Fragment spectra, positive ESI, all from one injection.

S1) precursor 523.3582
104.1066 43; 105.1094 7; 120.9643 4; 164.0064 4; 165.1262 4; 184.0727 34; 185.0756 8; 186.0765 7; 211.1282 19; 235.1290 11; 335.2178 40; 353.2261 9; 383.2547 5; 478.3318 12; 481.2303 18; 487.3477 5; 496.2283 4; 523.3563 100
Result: Fragments with one fitting formula: 104.1066 C5H14NO+. Often a marker: 104.1066 (choline); isomers are possible. No formula scored well. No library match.

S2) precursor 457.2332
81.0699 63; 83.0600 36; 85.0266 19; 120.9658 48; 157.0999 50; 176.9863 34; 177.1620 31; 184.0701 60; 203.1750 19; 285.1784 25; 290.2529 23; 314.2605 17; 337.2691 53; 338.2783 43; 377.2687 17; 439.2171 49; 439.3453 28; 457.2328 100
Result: Fragments with one fitting formula: 83.0600 C4H7N2+, 81.0699 C6H9+. No formula scored well. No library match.

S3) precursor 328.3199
49.9669 9; 69.0695 67 C5H9+; 72.0818 100 C4H10N+; 90.0923 5 C4H12NO+; 135.1116 59; 150.0897 51; 150.1337 3
Result: Best ion formula, uncertain: C20H42NO2+. Estimated probability 0.65.
Structure candidates for C20H41NO2 [M+H]+, most likely first: 2-(dimethylamino)ethyl hexadecanoate, CCCCCCCCCCCCCCCC(=O)OCCN(C)C 0.12; 2-aminoicosanoic acid, CCCCCCCCCCCCCCCCCCC(N)C(=O)O 0.04; 4-aminobutyl hexadecanoate, CCCCCCCCCCCCCCCC(=O)OCCCCN 0.03; not listed 0.81

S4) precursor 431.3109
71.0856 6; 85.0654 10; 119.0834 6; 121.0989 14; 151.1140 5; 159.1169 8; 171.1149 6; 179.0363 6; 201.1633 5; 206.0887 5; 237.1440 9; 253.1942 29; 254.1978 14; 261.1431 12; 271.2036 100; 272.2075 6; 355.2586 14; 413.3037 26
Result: Tentative formulas, best first: C22H43N2O6+ (70% of fragment height). If right, neutral C22H42N2O6, [M+H]+. Assuming C22H43N2O6+: fragment formulas: 355.2586 C19H35N2O4+, 271.2036 C19H27O+, 261.1431 C11H21N2O5+, 253.1942 C19H25+, 237.1440 C9H21N2O5+, 201.1633 C15H21+, 159.1169 C12H15+, 85.0654 C5H9O+, 71.0856 C5H11+. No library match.

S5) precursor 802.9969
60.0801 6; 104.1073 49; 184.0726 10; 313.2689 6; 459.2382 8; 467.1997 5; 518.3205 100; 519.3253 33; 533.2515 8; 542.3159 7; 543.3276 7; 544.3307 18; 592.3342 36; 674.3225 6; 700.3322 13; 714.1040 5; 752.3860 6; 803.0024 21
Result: Fragments with one fitting formula: 104.1073 C5H14NO+, 60.0801 C3H10N+. Often a marker: 104.1073 (choline); isomers are possible. No formula scored well. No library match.

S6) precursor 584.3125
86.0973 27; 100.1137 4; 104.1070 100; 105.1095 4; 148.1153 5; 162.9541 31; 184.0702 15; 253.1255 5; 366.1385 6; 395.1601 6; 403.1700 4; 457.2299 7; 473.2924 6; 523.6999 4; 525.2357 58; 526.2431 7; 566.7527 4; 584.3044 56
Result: Neutral losses: C3H9N to 525.2357. Fragments with one fitting formula: 104.1070 C5H14NO+, 86.0973 C5H12N+. Often a marker: 104.1070 (choline), 86.0973 (leucine or isoleucine immonium); isomers are possible. No formula scored well. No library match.

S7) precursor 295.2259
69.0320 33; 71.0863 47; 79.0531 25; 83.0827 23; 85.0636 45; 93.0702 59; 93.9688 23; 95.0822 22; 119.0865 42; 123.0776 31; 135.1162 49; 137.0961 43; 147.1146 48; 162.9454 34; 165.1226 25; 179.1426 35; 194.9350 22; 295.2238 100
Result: Fragments with one fitting formula: 135.1162 C10H15+, 119.0865 C9H11+, 93.0702 C7H9+, 71.0863 C5H11+. No formula scored well. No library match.

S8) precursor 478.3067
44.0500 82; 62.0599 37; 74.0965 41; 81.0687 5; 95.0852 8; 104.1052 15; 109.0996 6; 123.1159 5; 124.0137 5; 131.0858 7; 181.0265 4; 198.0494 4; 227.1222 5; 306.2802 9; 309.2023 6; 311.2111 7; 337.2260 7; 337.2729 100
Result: Fragments with one fitting formula: 131.0858 C10H11+, 95.0852 C7H11+, 74.0965 C4H12N+, 62.0599 C2H8NO+, 44.0500 C2H6N+. No formula scored well. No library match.

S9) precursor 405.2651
43.0184 39 C2H3O+; 43.0553 7 C3H7+; 57.0688 16 C4H9+; 71.0856 19 C5H11+; 79.0541 7 C6H7+; 85.0624 7; 107.0839 7; 109.1012 100 C8H13+; 127.1112 89 C8H15O+; 133.1006 10 C10H13+; 135.1151 13; 149.0218 53; 188.1184 8; 211.1310 13 C12H19O3+; 255.2094 8 C19H27+; 263.1651 8 C16H23O3+; 351.2653 8; 361.2379 34 C22H33O4+ (loss of C2H4O)
Result: Best ion formula, uncertain: C24H37O5+. Estimated probability 0.59.

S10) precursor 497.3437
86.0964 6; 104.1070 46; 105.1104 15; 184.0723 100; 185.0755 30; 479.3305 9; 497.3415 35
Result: Fragments with one fitting formula: 104.1070 C5H14NO+, 86.0964 C5H12N+. Often a marker: 104.1070 (choline); isomers are possible. No formula scored well. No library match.

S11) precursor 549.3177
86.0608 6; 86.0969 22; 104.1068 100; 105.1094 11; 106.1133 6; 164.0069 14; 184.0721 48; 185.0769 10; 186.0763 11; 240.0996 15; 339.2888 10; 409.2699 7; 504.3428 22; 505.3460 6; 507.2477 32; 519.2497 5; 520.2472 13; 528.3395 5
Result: Fragments with one fitting formula: 104.1068 C5H14NO+, 86.0969 C5H12N+, 86.0608 C4H8NO+. Often a marker: 104.1068 (choline); isomers are possible. No formula scored well. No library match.

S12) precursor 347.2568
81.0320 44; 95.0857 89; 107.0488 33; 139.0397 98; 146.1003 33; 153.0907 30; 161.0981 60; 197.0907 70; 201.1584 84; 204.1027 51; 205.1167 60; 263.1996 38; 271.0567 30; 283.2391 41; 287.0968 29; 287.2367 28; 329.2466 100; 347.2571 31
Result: Best ion formula, uncertain: C22H35O3+. Some main peaks are unassigned, so the spectrum may be mixed.

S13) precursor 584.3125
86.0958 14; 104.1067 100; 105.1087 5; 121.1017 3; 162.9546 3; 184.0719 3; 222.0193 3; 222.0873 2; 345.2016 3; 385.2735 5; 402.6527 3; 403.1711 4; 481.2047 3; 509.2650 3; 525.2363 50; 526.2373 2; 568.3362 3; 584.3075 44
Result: Neutral losses: C3H9N to 525.2363. Fragments with one fitting formula: 104.1067 C5H14NO+, 86.0958 C5H12N+. Often a marker: 104.1067 (choline); isomers are possible. No formula scored well. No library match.

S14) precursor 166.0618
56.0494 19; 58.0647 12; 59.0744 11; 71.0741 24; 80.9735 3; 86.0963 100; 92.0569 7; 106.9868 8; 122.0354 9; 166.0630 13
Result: Neutral losses: HPO3 to 86.0963. Fragments with one fitting formula: 86.0963 C5H12N+, 58.0647 C3H8N+, 56.0494 C3H6N+. Often a marker: 86.0963 (leucine or isoleucine immonium); isomers are possible. Tentative formulas, best first: C5H13NO3P+ (60% of fragment height). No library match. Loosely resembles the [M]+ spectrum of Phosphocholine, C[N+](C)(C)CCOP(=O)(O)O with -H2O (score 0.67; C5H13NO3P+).

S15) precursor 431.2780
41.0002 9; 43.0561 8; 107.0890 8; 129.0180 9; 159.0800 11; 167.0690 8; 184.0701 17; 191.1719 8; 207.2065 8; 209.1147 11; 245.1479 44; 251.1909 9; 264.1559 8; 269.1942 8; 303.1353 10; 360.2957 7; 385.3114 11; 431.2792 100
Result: No formula scored well. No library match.

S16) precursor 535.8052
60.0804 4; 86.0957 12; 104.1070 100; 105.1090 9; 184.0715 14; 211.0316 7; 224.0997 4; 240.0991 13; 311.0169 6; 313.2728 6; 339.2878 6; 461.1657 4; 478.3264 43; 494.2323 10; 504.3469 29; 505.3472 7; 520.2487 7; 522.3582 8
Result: Fragments with one fitting formula: 104.1070 C5H14NO+, 86.0957 C5H12N+. Often a marker: 104.1070 (choline); isomers are possible. No formula scored well. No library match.

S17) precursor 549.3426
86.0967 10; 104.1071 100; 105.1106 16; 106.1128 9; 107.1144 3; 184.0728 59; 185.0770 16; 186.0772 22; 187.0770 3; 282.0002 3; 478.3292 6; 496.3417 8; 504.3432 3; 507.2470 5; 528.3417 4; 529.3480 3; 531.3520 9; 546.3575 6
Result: Fragments with one fitting formula: 104.1071 C5H14NO+, 86.0967 C5H12N+. Often a marker: 104.1071 (choline); isomers are possible. No formula scored well. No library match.

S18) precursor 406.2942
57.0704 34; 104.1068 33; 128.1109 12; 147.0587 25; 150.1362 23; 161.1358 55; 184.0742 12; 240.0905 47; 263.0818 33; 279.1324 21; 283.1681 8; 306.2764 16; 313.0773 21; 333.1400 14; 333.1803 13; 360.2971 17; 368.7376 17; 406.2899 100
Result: Best ion formula, uncertain: C22H41NNaO4+. This ion alone may not settle the call. Some main peaks are unassigned, so the spectrum may be mixed.

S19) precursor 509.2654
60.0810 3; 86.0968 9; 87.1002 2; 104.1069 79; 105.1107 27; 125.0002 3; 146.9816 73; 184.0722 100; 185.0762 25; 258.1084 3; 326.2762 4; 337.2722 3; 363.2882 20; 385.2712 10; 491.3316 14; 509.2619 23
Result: Fragments with one fitting formula: 104.1069 C5H14NO+, 86.0968 C5H12N+. Often a marker: 104.1069 (choline); isomers are possible. No formula scored well. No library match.

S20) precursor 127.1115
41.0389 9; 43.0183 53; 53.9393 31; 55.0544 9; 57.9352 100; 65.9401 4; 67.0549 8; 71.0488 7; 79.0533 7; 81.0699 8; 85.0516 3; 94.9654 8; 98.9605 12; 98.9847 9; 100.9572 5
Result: Best ion formula, uncertain: C8H15O+. The call may need more than this one scan. Some main peaks are unassigned, so the spectrum may be mixed.

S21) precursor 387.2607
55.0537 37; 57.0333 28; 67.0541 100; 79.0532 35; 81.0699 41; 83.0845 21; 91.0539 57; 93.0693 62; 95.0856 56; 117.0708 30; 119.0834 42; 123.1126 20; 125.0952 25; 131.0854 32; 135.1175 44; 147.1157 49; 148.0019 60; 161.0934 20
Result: Fragments with one fitting formula: 135.1175 C10H15+, 131.0854 C10H11+, 117.0708 C9H9+, 95.0856 C7H11+, 93.0693 C7H9+, 91.0539 C7H7+, 83.0845 C6H11+, 81.0699 C6H9+, 67.0541 C5H7+, 57.0333 C3H5O+, 55.0537 C4H7+. Often a marker: 91.0539 (benzyl or tropylium); isomers are possible. No formula scored well. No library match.

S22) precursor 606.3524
86.0955 9 C5H12N+; 87.0988 9; 100.1139 6; 103.1299 6; 104.1066 100 C5H14NO+; 145.0601 6; 184.0726 5; 192.1196 6; 304.2292 9; 377.3308 5; 383.2510 7; 448.1851 5 C21H32NNaO6P+; 459.2351 6; 503.1941 6; 544.3102 8; 547.2778 80 C28H45NaO7P+ (loss of C3H9N); 548.2860 12 C28H46NaO7P+•; 606.3506 48 C31H54NNaO7P+ precursor
Result: Best ion formula, uncertain: C31H54NNaO7P+. Class: Glycerophospholipids. Estimated probability 0.57.

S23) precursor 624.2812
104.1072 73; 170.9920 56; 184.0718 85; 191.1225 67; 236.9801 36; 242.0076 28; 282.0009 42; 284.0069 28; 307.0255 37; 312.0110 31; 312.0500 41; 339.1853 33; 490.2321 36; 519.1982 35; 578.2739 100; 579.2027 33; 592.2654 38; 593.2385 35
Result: Neutral losses: CH5N to 593.2385, CH2O2 to 578.2739. Fragments with one fitting formula: 104.1072 C5H14NO+. Often a marker: 104.1072 (choline); isomers are possible. Tentative formulas, best first: C26H46N3O12S+ (92% of fragment height). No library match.

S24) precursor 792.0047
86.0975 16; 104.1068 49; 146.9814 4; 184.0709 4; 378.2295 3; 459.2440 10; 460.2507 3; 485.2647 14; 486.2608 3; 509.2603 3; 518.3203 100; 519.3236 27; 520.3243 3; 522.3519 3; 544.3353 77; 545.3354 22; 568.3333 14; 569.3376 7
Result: Fragments with one fitting formula: 104.1068 C5H14NO+, 86.0975 C5H12N+. Often a marker: 104.1068 (choline); isomers are possible. No formula scored well. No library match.

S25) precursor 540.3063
86.0964 20 C5H12N+; 104.1068 100 C5H14NO+; 105.1025 2; 119.0831 2; 125.0918 2; 146.9806 7 C2H5NaO4P+; 184.0731 6; 280.2301 3; 302.0690 2; 364.2935 2; 441.7142 3; 462.1551 2; 472.1493 2; 481.2307 59 C23H39NaO7P+ (loss of C3H9N); 482.2319 6; 483.2445 2; 505.3495 3; 540.3035 31 C26H48NNaO7P+ precursor
Result: Likely formula C26H48NO7P ([M+Na]+, ion C26H48NNaO7P+). Class: Glycerophospholipids. Estimated probability 0.96.

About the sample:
Sample origin: Homo sapiens
Instrument: 6545 Q-TOF LC/MS
Study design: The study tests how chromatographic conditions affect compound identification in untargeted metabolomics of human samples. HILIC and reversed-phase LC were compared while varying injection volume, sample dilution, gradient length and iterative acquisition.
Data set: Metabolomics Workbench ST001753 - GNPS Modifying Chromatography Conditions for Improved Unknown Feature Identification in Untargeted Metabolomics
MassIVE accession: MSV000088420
